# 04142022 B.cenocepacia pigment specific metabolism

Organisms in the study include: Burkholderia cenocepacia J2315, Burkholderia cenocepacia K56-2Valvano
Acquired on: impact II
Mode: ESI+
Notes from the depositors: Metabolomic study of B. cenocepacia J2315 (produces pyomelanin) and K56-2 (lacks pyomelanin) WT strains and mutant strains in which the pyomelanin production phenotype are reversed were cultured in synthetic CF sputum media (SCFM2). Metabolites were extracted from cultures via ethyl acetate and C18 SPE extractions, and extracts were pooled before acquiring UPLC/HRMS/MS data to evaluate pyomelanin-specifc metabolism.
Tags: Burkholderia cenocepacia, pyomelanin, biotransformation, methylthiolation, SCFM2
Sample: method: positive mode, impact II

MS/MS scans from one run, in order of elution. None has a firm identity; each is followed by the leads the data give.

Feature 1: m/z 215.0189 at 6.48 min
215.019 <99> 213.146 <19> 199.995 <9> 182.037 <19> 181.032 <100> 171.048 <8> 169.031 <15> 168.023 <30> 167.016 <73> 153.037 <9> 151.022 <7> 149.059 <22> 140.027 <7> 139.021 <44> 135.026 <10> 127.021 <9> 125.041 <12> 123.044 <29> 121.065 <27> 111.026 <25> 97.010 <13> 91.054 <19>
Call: C9H11O2S2+; most likely C9H10O2S2 as [M+H]+. No structure assigned. Estimated probability 0.82.
Possible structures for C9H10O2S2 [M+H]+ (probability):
CSC1=C(SC)C(=O)C(C)=CC1=O 0.22
CSC1=CC(=O)C(C)=C(SC)C1=O (in silico) 0.08
CSC1=CC(=O)C(SC)=C(C)C1=O (in silico) 0.04
other 0.66
Peak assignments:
215.019 precursor
181.032 C9H9O2S+ (H2S lost)
171.048 C8H11O2S+ (CS lost)
169.031 C8H9O2S+ (CH2S lost)
167.016 C8H7O2S+ (CH4S lost)
153.037 C8H9OS+ (CH2OS lost)
151.022 C8H7OS+ (CH4OS lost)
149.059 C9H9O2+ (H2S2 lost)
139.021 C7H7OS+ (C2H4OS lost)
135.026 C8H7S+ (CH4O2S lost)
127.021 C6H7OS+ (C3H4OS lost)
125.041 C7H9S+ (C2H2O2S lost)
123.044 C7H7O2+ (C2H4S2 lost)
121.065 C8H9O+ (CH2OS2 lost)
111.026 C6H7S+
97.010 C5H5S+
91.054 C7H7+

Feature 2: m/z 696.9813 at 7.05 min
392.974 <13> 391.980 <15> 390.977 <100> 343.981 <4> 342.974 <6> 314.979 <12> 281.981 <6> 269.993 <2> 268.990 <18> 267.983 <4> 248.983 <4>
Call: Reads as inorganic or metal-containing ion. Estimated probability 0.80.

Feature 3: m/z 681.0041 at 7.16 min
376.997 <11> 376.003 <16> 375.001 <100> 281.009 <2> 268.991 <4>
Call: Ranked ion formulas (unconfirmed): C22H17O25+ 0.21.

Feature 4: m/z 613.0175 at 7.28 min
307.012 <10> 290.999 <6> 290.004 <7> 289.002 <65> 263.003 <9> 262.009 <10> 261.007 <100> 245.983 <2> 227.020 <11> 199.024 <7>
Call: Ranked ion formulas (unconfirmed): C19H17O23+ 0.16.

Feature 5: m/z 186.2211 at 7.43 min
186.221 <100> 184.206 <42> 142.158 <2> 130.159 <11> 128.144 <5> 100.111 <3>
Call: The ion is C12H28N+.

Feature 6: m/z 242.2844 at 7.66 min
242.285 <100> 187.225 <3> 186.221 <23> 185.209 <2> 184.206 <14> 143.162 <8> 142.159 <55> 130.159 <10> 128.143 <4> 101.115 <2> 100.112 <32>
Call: Tentatively Tetrabutylammonium, CCCC[N+](CCCC)(CCCC)CCCC (C16H36N, [M]+). Likely class: Organonitrogen compounds. Estimated probability 0.65.
Possible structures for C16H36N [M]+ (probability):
Tetrabutylammonium, CCCC[N+](CCCC)(CCCC)CCCC 0.65
other 0.35
Peak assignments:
242.285 precursor
186.221 C12H28N+ (C4H8 lost)
184.206 C12H26N+ (C4H10 lost)
142.159 C9H20N+
130.159 C8H20N+
128.143 C8H18N+
100.112 C6H14N+

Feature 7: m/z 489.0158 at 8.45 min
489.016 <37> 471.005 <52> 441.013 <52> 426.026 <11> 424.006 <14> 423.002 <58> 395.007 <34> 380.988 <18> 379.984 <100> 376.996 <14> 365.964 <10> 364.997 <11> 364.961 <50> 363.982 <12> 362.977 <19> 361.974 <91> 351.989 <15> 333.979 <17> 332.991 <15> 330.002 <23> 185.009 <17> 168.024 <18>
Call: Precursor loses H2O to 471.005, CH4S to 441.013.
